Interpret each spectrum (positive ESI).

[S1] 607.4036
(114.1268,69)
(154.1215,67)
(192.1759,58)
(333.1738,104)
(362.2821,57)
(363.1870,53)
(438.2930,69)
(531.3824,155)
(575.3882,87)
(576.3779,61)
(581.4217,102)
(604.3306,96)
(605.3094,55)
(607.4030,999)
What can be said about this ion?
Composition C30H56N4NaO7+; not identified further. Another ion of the same compound would help confirm this. Retention 172 s.

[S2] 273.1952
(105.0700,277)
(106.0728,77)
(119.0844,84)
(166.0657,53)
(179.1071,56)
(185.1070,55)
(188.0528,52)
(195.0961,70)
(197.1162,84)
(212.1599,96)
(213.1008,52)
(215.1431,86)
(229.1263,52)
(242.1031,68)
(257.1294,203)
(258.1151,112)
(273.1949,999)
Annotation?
Best ion formula, uncertain: C17H25N2O+. This scan alone may not settle the call. Retention 174 s.

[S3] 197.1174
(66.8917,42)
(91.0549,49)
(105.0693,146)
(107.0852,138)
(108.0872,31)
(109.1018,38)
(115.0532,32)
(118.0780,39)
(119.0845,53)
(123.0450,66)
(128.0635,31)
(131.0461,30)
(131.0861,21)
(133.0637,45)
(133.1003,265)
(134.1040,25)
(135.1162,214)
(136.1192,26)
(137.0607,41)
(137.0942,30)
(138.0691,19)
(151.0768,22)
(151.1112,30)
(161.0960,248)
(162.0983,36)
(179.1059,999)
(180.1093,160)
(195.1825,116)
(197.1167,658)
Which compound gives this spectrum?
Likely Loliolide, CC1(C)CC(O)CC2(C)OC(=O)C=C12 (C11H16O3, [M+H]+). Estimated probability 0.82. Retention 168 s.
Peak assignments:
  m/z 91.0549 C7H7+
  m/z 105.0693 C8H9+ (loss of C3H8O3)
  m/z 107.0852 C8H11+ (loss of C3H6O3)
  m/z 119.0845 C9H11+ (loss of C2H6O3)
  m/z 123.0450 C7H7O2+ (loss of C4H10O)
  m/z 133.0637 C9H9O+ (loss of C2H8O2)
  m/z 133.1003 C10H13+ (loss of CH2O2 + H2O)
  m/z 135.1162 C10H15+ (loss of CH2O3)
  m/z 137.0607 C8H9O2+ (loss of C3H8O)
  m/z 161.0960 C11H13O+ (loss of 2 H2O)
  m/z 179.1059 C11H15O2+ (loss of H2O)
  m/z 197.1167 precursor
Possible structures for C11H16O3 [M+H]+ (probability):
  Loliolide, CC1(C)CC(O)CC2(C)OC(=O)C=C12: 0.82
  none of these: 0.18

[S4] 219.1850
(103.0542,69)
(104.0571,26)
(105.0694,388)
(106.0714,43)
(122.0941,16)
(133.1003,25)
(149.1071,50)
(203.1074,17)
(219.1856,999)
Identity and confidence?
C14H23N2+; most likely C14H22N2 as [M+H]+. No structure assigned. Class: Benzene and substituted derivatives. Estimated probability 0.89. Retention 174 s.
Peak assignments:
  m/z 103.0542 C8H7+
  m/z 105.0694 C8H9+
  m/z 133.1003 C10H13+ (loss of C4H10N2)
  m/z 149.1071 C9H13N2+ (loss of C5H10)
  m/z 219.1856 precursor

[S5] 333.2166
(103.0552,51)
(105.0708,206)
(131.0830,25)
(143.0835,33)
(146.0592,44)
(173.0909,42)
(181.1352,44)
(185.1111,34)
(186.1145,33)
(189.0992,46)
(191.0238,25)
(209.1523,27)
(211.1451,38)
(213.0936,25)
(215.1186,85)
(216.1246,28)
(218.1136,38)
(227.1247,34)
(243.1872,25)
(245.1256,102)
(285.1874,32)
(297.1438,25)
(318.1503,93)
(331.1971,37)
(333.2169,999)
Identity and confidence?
Best ion formula, uncertain: C19H29N2O3+. This scan alone may not settle the call. Retention 167 s.

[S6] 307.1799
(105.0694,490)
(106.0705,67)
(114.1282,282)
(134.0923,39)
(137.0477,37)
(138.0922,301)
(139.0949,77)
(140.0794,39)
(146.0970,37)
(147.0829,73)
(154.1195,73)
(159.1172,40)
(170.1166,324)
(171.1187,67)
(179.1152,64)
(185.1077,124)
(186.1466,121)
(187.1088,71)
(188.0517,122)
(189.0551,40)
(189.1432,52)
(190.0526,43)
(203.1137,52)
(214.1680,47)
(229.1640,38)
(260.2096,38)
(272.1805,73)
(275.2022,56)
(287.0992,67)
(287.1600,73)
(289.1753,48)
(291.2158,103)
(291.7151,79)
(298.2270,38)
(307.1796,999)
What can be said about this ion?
Fragments with one fitting formula: 159.1172 C12H15+, 146.0970 C10H12N+, 138.0922 C8H12NO+, 114.1282 C7H16N+, 105.0694 C8H9+. Retention 174 s.

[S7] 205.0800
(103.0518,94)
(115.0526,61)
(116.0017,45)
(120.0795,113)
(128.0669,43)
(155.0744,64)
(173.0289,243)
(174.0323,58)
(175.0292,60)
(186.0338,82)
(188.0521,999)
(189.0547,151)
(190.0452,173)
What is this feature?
Losses from the precursor: NH3 to 188.0521. Candidate ion formulas, none certain: C11H13N2S+ 0.62. Top candidate: [M+H]+ of C11H12N2S. Retention 153 s.

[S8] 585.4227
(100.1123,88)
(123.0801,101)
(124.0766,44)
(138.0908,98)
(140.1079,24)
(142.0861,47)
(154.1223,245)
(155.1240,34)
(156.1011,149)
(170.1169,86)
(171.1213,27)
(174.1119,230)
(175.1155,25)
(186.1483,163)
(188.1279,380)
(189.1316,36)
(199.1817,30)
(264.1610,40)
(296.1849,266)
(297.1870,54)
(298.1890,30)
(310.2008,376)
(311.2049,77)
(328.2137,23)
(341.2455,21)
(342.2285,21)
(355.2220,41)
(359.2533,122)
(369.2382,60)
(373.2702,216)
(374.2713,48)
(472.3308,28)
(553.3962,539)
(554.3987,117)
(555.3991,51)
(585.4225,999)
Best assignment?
[M+H]+ of C30H56N4O7; a weak lead is CCC(C)C(C(CC(=O)N1CCCC1C(OC)C(C)C(=O)O)OC)N(C)C(=O)C(NC(=O)C(NC)C(C)C)C(C)C or something close to it. Class: Peptidomimetics. Estimated probability 0.52. Retention 169 s.
Peak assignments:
  m/z 100.1123 C6H14N+
  m/z 123.0801 C8H11O+
  m/z 124.0766 C7H10NO+
  m/z 138.0908 C8H12NO+
  m/z 140.1079 C8H14NO+
  m/z 142.0861 C7H12NO2+
  m/z 154.1223 C9H16NO+
  m/z 156.1011 C8H14NO2+
  m/z 170.1169 C9H16NO2+
  m/z 174.1119 C8H16NO3+
  m/z 186.1483 C10H20NO2+
  m/z 188.1279 C9H18NO3+
  m/z 199.1817 C11H23N2O+
  m/z 264.1610 C15H22NO3+
  m/z 296.1849 C16H26NO4+
  m/z 310.2008 C17H28NO4+
  m/z 328.2137 C17H30NO5+
  m/z 355.2220 C18H31N2O5+
  m/z 359.2533 C18H35N2O5+
  m/z 369.2382 C19H33N2O5+
  m/z 373.2702 C19H37N2O5+
  m/z 553.3962 C29H53N4O6+ (loss of CH4O)
  m/z 585.4225 precursor
Possible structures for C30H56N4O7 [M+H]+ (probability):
  CCC(C)C(C(CC(=O)N1CCCC1C(OC)C(C)C(=O)O)OC)N(C)C(=O)C(NC(=O)C(NC)C(C)C)C(C)C: 0.41
  CCC(C)C(C(CC(=O)N1CCCC1C(OC)C(C)C(=O)O)OC)N(C)C(=O)C(NC(=O)C(C)(C)N(C)C)C(C)C: 0.05
  none of these: 0.54

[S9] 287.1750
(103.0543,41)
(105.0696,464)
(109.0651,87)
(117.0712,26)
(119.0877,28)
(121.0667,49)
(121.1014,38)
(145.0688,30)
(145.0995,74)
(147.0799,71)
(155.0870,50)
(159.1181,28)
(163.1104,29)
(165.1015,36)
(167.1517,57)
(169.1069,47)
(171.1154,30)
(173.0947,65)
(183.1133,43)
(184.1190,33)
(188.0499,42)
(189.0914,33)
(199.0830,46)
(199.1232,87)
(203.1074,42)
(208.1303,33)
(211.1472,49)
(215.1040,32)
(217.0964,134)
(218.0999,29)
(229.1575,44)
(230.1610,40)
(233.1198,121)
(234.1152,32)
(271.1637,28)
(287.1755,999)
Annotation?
Best ion formula, uncertain: C17H23N2O2+. Estimated probability 0.60. Retention 172 s.
Peak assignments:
  m/z 103.0543 C8H7+
  m/z 105.0696 C8H9+
  m/z 109.0651 C7H9O+
  m/z 121.1014 C9H13+
  m/z 147.0799 C10H11O+
  m/z 165.1015 C9H13N2O+
  m/z 183.1133 C9H15N2O2+
  m/z 189.0914 C12H13O2+ (loss of C5H10N2)
  m/z 199.1232 C13H15N2+ (loss of C4H8O2)
  m/z 203.1074 C13H15O2+ (loss of C4H8N2)
  m/z 211.1472 C16H19+ (loss of CH4N2O2)
  m/z 217.0964 C12H13N2O2+ (loss of C5H10)
  m/z 229.1575 C16H21O+ (loss of CH2N2O)
  m/z 233.1198 C17H15N+•
  m/z 287.1755 precursor

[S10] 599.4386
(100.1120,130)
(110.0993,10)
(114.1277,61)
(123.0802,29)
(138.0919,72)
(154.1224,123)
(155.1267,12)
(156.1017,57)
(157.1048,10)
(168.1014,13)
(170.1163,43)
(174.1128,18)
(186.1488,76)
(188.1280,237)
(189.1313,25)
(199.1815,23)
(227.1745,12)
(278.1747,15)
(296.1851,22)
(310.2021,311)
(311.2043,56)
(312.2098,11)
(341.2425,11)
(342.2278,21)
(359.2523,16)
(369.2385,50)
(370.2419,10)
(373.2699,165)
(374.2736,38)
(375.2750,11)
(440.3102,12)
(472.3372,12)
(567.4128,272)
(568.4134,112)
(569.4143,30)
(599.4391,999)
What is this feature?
Likely CCC(C)C(C(CC(=O)N1CCCC1C(OC)C(C)C(=O)O)OC)N(C)C(=O)C(NC(=O)C(C(C)C)N(C)C)C(C)C or a close isomer (C31H58N4O7, [M+H]+). Class: Peptidomimetics. Estimated probability 0.71. Retention 171 s.
Peak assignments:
  m/z 100.1120 C6H14N+
  m/z 114.1277 C7H16N+
  m/z 123.0802 C8H11O+
  m/z 138.0919 C8H12NO+
  m/z 154.1224 C9H16NO+
  m/z 156.1017 C8H14NO2+
  m/z 168.1014 C9H14NO2+
  m/z 174.1128 C8H16NO3+
  m/z 186.1488 C10H20NO2+
  m/z 188.1280 C9H18NO3+
  m/z 199.1815 C11H23N2O+
  m/z 278.1747 C16H24NO3+
  m/z 296.1851 C16H26NO4+
  m/z 310.2021 C17H28NO4+
  m/z 342.2278 C18H32NO5+
  m/z 359.2523 C18H35N2O5+
  m/z 369.2385 C19H33N2O5+
  m/z 373.2699 C19H37N2O5+
  m/z 567.4128 C30H55N4O6+ (loss of CH4O)
  m/z 599.4391 precursor
Possible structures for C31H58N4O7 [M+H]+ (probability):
  CCC(C)C(C(CC(=O)N1CCCC1C(OC)C(C)C(=O)O)OC)N(C)C(=O)C(NC(=O)C(C(C)C)N(C)C)C(C)C: 0.71
  CCC(C)C(C(CC(=O)N1CCCC1C(C)(COC)C(=O)O)OC)N(C)C(=O)C(NC(=O)C(C(C)C)N(C)C)C(C)C: 0.07
  none of these: 0.22

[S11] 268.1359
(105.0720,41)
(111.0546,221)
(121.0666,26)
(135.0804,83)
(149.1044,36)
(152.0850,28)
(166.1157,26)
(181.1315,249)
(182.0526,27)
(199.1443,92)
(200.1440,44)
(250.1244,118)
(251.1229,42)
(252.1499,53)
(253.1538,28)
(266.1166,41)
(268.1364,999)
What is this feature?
Best ion formula, uncertain: C14H22NO2S+. This scan alone may not settle the call. Retention 167 s.

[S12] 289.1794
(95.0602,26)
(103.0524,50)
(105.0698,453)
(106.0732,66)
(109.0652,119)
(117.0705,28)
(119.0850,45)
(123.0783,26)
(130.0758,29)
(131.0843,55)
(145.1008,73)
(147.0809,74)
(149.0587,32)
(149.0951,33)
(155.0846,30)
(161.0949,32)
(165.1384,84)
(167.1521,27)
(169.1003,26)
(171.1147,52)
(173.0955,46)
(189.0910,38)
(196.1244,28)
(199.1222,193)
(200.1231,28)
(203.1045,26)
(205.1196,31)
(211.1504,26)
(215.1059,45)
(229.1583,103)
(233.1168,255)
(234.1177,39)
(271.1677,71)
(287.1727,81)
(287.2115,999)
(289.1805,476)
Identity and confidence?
Best ion formula, uncertain: C18H25O3+. Retention 174 s.

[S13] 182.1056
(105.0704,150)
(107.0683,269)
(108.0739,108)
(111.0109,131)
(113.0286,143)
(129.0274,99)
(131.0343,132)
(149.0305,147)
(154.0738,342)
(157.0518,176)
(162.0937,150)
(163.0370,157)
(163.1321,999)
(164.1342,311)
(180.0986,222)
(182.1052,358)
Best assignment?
Losses from the precursor: C2H4 to 154.0738. Fragments with one fitting formula: 105.0704 C8H9+. Retention 167 s.

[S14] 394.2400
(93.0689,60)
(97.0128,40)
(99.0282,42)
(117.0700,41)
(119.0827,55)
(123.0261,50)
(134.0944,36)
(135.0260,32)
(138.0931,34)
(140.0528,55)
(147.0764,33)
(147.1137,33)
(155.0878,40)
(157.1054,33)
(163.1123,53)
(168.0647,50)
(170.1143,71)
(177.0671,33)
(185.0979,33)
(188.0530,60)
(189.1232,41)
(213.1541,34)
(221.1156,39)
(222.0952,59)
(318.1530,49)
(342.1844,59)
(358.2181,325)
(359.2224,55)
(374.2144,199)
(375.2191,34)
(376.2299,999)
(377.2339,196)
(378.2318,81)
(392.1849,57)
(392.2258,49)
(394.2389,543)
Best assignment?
Losses from the precursor: H2O to 376.2299, 2 H2O to 358.2181. Fragments with one fitting formula: 163.1123 C11H15O+. Retention 173 s.

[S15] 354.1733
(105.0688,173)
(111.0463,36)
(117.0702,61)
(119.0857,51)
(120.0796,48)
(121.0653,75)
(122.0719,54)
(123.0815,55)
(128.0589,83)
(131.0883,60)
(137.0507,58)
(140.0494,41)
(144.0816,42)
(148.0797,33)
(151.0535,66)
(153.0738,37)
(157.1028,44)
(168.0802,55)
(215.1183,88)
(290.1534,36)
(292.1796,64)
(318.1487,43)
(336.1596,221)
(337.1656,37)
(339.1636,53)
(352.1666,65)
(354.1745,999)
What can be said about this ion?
Best ion formula, uncertain: C18H28NO4S+. Estimated probability 0.63. Retention 164 s.
Peak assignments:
  m/z 105.0688 C8H9+
  m/z 117.0702 C9H9+
  m/z 119.0857 C9H11+
  m/z 121.0653 C8H9O+
  m/z 122.0719 C8H10O+•
  m/z 131.0883 C7H15S+
  m/z 140.0494 C10H6N+
  m/z 144.0816 C10H10N+
  m/z 148.0797 C6H14NOS+
  m/z 151.0535 C12H7+
  m/z 153.0738 C9H13S+
  m/z 168.0802 C12H10N+
  m/z 354.1745 precursor
Possible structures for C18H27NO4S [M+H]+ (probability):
  CC(C)(C)c1ccc(S(=O)(=O)N2C3CCC2(C)CC(O)(O)C3)cc1: 0.38
  none of these: 0.62

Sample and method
Organism or sample type: Cyanobacteria
Instrument: maXis
Dataset: Cyanobacteria Plate 32 33 34
Keywords: cyanobacterial extracts
